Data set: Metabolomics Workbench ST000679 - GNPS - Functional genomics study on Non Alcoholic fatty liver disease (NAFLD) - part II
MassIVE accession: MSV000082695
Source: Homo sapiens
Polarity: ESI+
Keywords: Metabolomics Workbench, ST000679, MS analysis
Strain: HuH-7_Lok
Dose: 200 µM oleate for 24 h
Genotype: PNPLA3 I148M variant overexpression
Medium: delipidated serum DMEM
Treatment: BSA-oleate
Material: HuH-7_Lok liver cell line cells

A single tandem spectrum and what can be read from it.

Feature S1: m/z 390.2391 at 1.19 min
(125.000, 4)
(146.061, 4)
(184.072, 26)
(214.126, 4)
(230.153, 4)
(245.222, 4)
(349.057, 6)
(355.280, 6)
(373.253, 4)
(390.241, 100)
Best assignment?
No annotation.
